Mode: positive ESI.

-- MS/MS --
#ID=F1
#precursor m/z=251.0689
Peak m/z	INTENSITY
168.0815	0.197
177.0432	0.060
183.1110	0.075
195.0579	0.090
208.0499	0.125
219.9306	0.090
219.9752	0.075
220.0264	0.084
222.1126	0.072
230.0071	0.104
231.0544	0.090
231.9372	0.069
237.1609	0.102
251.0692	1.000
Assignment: Ion formula C14H12NaO3+; adduct and structure open. Another ion of the same compound would help confirm this. RT = 7.7 min

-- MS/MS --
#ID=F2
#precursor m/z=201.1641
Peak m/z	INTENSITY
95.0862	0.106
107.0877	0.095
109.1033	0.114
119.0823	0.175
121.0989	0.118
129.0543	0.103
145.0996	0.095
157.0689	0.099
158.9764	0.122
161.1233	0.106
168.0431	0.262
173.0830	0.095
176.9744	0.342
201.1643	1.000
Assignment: Best ion formula, uncertain: C15H21+. A better scan would help confirm this. RT = 7.9 min

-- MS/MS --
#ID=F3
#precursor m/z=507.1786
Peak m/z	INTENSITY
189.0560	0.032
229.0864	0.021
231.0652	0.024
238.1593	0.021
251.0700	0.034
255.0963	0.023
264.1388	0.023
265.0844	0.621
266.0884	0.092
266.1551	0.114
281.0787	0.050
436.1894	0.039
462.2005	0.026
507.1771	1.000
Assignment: Best ion formula, uncertain: C30H28NaO6+. RT = 7.7 min.
Fragment ions: m/z 507.1771 C30H28NaO6+ (precursor); m/z 281.0787 C15H14NaO4+; m/z 265.0844 C15H14NaO3+; m/z 189.0560 C11H9O3+

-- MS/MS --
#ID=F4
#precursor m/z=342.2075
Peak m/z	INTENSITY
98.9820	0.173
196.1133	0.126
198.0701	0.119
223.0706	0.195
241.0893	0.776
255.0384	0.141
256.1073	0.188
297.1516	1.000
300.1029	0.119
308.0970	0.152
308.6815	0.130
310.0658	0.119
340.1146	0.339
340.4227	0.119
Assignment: Best ion formula, uncertain: C21H28NO3+. Some main peaks are unassigned, so the spectrum may be mixed. RT = 7.9 min

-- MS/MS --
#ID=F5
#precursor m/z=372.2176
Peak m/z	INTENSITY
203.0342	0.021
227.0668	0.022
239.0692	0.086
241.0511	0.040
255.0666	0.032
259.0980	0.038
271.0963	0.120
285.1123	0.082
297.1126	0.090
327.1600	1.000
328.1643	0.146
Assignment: Best ion formula, uncertain: C22H30NO4+. RT = 8.0 min.
Fragment ions: m/z 327.1600 C20H23O4+ loss of C2H7N; m/z 285.1123 C17H17O4+ loss of C5H13N; m/z 271.0963 C16H15O4+

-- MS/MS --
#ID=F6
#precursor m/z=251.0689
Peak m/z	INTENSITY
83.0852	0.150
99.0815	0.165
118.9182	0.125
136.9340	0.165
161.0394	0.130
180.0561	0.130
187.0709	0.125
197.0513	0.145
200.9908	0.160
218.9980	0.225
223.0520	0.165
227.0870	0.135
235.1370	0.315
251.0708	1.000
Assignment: Ion formula C14H12NaO3+; adduct and structure open. Another ion of the same compound would help confirm this. RT = 8.2 min

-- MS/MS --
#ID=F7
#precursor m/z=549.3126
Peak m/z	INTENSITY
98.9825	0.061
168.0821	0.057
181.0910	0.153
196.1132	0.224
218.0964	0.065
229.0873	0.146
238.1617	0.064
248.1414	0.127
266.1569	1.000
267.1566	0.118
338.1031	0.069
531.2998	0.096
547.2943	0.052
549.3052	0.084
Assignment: Best ion formula, uncertain: C36H41N2O3+. RT = 7.8 min.
Fragment ions: m/z 531.2998 C36H39N2O2+ loss of H2O; m/z 266.1569 C18H20NO+; m/z 238.1617 C17H20N+; m/z 229.0873 C14H13O3+; m/z 218.0964 C16H12N+; m/z 196.1132 C14H14N+; m/z 168.0821 C12H10N+

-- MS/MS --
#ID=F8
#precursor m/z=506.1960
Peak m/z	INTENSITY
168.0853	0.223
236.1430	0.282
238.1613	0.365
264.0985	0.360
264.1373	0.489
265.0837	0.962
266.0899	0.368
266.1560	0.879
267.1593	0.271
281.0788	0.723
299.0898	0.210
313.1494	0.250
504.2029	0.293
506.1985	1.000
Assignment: Best ion formula, uncertain: C30H29NNaO5+. Another ion of the same compound would help confirm this. RT = 7.7 min.
Fragment ions: m/z 506.1985 C30H29NNaO5+ (precursor); m/z 281.0788 C15H14NaO4+; m/z 266.1560 C18H20NO+; m/z 265.0837 C15H14NaO3+; m/z 238.1613 C17H20N+

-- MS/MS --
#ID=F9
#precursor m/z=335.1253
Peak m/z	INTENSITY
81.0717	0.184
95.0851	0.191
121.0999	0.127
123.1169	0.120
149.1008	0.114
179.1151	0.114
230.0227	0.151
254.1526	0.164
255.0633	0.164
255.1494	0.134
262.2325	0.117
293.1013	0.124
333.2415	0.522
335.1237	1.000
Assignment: Best ion formula, uncertain: C19H20NaO4+. Another ion of the same compound would help confirm this. Some main peaks are unassigned, so the spectrum may be mixed. RT = 7.6 min

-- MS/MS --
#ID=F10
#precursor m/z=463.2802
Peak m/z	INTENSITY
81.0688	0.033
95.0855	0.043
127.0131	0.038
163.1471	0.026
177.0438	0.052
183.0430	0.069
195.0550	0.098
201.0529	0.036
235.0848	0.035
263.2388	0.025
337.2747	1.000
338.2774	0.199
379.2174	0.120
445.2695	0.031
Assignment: C23H44O7P+; most likely C23H43O7P as [M+H]+. No structure assigned. Class: Glycerophospholipids. A better scan would help confirm this. RT = 8.1 min.
Chance of each structure for C23H43O7P [M+H]+: CCCCCC=CCC=CCCCCCCCC(=O)OCC(O)COP(=O)(O)OCC, p=0.45; CCCCCC=CCC=CCCCCCCCC(=O)OCC(O)COP(=O)(OC)OC (in silico), p=0.04; CCCCCC=CCC=CCCCCCCCC(=O)OC(CO)COP(=O)(O)OCC (in silico), p=0.03; not listed, p=0.48
Fragment ions: m/z 337.2747 C21H37O3+; m/z 183.0430 C5H12O5P+; m/z 95.0855 C7H11+

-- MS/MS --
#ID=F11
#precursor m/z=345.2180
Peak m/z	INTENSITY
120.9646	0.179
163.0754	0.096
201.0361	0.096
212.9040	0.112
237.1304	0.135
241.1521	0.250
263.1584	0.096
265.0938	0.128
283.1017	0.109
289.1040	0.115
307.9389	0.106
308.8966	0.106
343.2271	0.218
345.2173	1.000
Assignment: Best ion formula, uncertain: C16H35NaO4P+. A better scan would help confirm this. RT = 7.9 min

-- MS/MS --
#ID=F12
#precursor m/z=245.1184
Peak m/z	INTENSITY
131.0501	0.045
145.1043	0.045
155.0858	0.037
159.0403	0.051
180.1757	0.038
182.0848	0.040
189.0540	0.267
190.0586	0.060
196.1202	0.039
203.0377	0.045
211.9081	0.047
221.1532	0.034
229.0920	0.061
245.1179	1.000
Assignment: [M+H]+ of C15H16O3; a weak lead is Osthole, COc1ccc2ccc(=O)oc2c1CC=C(C)C or something close to it. RT = 7.6 min

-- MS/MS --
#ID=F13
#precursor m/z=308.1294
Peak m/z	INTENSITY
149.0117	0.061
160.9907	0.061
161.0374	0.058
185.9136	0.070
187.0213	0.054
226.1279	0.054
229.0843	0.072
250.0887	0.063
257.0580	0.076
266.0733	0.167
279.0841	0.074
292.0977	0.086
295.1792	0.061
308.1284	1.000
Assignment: Best ion formula, uncertain: C19H18NO3+. A better scan would help confirm this. RT = 7.6 min

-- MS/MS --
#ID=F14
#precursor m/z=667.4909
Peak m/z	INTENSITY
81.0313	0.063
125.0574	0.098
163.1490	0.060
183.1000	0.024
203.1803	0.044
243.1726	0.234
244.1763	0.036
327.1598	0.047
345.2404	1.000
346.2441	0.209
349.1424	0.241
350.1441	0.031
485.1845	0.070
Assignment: Best ion formula, uncertain: C40H68NaO6+. RT = 7.9 min.
Fragment ions: m/z 345.2404 C20H34NaO3+; m/z 243.1726 C15H24NaO+; m/z 203.1803 C15H23+; m/z 163.1490 C12H19+; m/z 125.0574 C5H10NaO2+; m/z 81.0313 C3H6NaO+

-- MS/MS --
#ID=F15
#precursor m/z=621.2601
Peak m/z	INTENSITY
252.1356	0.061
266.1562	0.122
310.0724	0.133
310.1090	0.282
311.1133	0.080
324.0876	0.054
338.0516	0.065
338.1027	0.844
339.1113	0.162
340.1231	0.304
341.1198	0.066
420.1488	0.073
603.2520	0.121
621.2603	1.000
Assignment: Losses from the precursor: H2O to 603.2520. Ranked ion formulas (unconfirmed): C37H37N2O7+ (94% of fragment height); C25H41N4O14+ (94% of fragment height). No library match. RT = 7.7 min

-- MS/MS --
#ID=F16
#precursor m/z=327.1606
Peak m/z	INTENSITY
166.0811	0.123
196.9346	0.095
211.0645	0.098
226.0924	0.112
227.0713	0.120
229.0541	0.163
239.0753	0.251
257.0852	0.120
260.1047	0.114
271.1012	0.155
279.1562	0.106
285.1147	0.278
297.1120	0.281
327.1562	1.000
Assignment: Losses from the precursor: C3H6 to 285.1147, C4H8 to 271.1012. No confident formula. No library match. RT = 7.9 min

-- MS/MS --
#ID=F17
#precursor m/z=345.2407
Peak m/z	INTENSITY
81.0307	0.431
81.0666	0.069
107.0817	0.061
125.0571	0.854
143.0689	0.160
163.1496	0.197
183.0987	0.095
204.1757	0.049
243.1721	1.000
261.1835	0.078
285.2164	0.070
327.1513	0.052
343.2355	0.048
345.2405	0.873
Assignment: C20H34NaO3+; most likely C20H34O3 as [M+Na]+. No structure assigned. RT = 7.9 min.
Chance of each structure for C20H34O3 [M+Na]+: CC(C)CC(=O)OC1CC2(C)OC(C)(C)C1CC1C(C)CCC12, p=0.11; CC1=CCC2(C)CCC(O)(C(C)C)C2C(OC(=O)CC(C)C)C1, p=0.05; CCC(C)C(=O)OC(C)(C)C12CC3CC(C1)C(C(C)(C)O)(C3)C2, p=0.04; not listed, p=0.80
Fragment ions: m/z 261.1835 C15H26NaO2+ loss of C5H8O; m/z 243.1721 C15H24NaO+; m/z 183.0987 C8H16NaO3+; m/z 163.1496 C12H19+; m/z 143.0689 C5H12NaO3+; m/z 125.0571 C5H10NaO2+; m/z 81.0307 C3H6NaO+

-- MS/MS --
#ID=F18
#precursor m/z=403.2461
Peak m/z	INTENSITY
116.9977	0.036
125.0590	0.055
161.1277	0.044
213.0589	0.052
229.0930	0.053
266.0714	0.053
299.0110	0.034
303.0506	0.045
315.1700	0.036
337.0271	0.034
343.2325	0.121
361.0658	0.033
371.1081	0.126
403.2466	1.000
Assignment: Best ion formula, uncertain: C22H36NaO5+. A better scan would help confirm this. RT = 7.7 min

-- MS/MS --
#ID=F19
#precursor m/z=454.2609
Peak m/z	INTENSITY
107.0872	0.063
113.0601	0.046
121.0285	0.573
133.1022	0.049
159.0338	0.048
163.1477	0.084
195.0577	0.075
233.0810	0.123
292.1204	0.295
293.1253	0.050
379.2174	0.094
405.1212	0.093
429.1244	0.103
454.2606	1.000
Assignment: Low-mass fragments fit 133.1022 C10H13+, 107.0872 C8H11+. Ranked ion formulas (unconfirmed): C24H40NO5S+ (78% of fragment height). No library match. RT = 7.9 min

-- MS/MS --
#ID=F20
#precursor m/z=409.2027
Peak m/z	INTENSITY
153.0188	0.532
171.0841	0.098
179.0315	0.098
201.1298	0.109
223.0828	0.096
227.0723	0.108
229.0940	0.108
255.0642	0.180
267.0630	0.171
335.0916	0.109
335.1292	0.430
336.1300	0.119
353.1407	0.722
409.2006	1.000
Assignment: Best ion formula, uncertain: C25H29O5+. RT = 7.7 min.
Chance of each structure for C25H28O5 [M+H]+: Abyssinone V, CC(C)=CCc1cc(C2CC(=O)c3c(O)cc(O)cc3O2)cc(CC=C(C)C)c1O, p=0.10; CC(C)=CCCC(C)=CCc1cc(C2CC(=O)c3cc(O)cc(O)c3O2)ccc1O, p=0.09; not listed, p=0.81
Fragment ions: m/z 409.2006 C25H29O5+ (precursor); m/z 353.1407 C21H21O5+ loss of C4H8; m/z 335.1292 C21H19O4+ loss of C4H10O; m/z 255.0642 C15H11O4+; m/z 227.0723 C14H11O3+; m/z 201.1298 C14H17O+; m/z 153.0188 C7H5O4+

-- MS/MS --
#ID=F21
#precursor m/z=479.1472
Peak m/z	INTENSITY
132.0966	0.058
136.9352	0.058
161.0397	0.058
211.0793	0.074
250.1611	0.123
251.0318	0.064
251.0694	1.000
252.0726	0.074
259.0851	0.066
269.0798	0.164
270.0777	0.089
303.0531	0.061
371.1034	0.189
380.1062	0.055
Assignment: Best ion formula, uncertain: C28H24NaO6+. A better scan would help confirm this. RT = 7.8 min.
Fragment ions: m/z 371.1034 C25H16NaO2+; m/z 251.0318 C13H8NaO4+

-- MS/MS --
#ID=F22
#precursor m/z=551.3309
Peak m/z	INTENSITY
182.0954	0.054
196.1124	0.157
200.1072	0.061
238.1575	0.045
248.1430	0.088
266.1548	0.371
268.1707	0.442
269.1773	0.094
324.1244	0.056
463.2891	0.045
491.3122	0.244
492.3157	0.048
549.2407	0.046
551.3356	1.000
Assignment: C32H48NaO6+; most likely C32H48O6 as [M+Na]+. No structure assigned. A better scan would help confirm this. RT = 7.6 min.
Fragment ions: m/z 551.3356 C32H48NaO6+ (precursor); m/z 491.3122 C30H44NaO4+ loss of C2H4O2; m/z 463.2891 C30H39O4+ loss of C2H9NaO2; m/z 269.1773 C15H25O4+

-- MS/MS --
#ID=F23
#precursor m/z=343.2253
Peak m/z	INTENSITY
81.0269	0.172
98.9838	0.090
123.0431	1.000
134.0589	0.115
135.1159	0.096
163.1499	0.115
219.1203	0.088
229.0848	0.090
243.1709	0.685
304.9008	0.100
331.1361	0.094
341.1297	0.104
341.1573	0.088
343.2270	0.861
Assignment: C20H32NaO3+; most likely C20H32O3 as [M+Na]+. No structure assigned. Class: Prenol lipids. A better scan would help confirm this. RT = 7.8 min.
Fragment ions: m/z 343.2270 C20H32NaO3+ (precursor); m/z 243.1709 C15H24NaO+; m/z 229.0848 C12H14NaO3+; m/z 163.1499 C12H19+

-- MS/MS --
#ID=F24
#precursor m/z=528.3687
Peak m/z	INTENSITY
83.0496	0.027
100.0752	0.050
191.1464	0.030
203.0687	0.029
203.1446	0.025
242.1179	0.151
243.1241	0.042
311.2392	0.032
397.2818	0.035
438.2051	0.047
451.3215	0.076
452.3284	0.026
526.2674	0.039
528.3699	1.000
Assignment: Best ion formula, uncertain: C32H50NO5+. Another ion of the same compound would help confirm this. RT = 7.6 min.
Fragment ions: m/z 528.3699 C32H50NO5+ (precursor); m/z 451.3215 C30H43O3+ loss of C2H7NO2; m/z 311.2392 C22H31O+; m/z 242.1179 C15H16NO2+; m/z 203.1446 C14H19O+; m/z 100.0752 C5H10NO+; m/z 83.0496 C5H7O+

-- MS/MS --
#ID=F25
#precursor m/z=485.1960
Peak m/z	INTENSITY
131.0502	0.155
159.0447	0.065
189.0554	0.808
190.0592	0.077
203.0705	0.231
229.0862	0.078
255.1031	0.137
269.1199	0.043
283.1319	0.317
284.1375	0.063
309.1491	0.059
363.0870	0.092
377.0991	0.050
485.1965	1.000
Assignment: C30H29O6+; most likely C30H28O6 as [M+H]+. No structure assigned. Class: Coumarins and derivatives. RT = 7.8 min.
Fragment ions: m/z 485.1965 C30H29O6+ (precursor); m/z 363.0870 C21H15O6+; m/z 309.1491 C20H21O3+; m/z 283.1319 C18H19O3+; m/z 269.1199 C17H17O3+; m/z 255.1031 C16H15O3+; m/z 229.0862 C14H13O3+; m/z 203.0705 C12H11O3+; m/z 189.0554 C11H9O3+; m/z 159.0447 C10H7O2+; m/z 131.0502 C9H7O+

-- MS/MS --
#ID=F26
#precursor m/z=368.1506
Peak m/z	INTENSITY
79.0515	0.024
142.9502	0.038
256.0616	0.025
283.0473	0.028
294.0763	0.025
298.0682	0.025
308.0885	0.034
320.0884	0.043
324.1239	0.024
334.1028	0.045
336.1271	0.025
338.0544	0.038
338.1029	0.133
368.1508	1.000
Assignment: Best ion formula, uncertain: C21H22NO5+. A better scan would help confirm this. RT = 7.8 min

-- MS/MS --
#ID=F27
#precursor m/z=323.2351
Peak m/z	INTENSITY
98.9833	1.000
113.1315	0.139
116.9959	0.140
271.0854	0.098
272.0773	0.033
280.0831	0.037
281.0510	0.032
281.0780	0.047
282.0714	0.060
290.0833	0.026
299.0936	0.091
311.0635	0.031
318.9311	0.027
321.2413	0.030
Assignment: C16H36O4P+; most likely C16H35O4P as [M+H]+. No structure assigned. Class: Organic phosphoric acids and derivatives. A better scan would help confirm this. RT = 7.7 min.
Chance of each structure for C16H35O4P [M+H]+: Bis(2-ethylhexyl) phosphate, CCCCC(CC)COP(=O)(O)OCC(CC)CCCC, p=0.27; not listed, p=0.73
Fragment ions: m/z 113.1315 C8H17+; m/z 98.9833 H4O4P+

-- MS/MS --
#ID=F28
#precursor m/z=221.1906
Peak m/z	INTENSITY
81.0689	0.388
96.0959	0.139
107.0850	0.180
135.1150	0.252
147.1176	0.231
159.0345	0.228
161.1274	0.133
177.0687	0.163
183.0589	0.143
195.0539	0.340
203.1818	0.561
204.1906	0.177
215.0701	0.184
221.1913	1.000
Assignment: Ion formula C15H25O+; adduct and structure open. Some main peaks are unassigned, so the spectrum may be mixed. RT = 8.1 min

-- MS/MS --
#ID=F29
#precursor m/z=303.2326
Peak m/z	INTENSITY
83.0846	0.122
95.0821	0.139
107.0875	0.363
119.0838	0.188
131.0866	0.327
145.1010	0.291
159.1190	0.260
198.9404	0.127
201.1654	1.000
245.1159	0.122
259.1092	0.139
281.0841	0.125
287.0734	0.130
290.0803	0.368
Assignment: Ion formula C20H31O2+; adduct and structure open. Some main peaks are unassigned, so the spectrum may be mixed. RT = 7.9 min

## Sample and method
Organism or sample type: Citrus sinensis
Acquired on: maXis 4G
Preparation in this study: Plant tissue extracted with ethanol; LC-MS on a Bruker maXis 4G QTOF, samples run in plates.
Material: Roots
Genotype: rootstock: Swingle
Strain: Hamlin
Hlb disease rating: 1
Dataset: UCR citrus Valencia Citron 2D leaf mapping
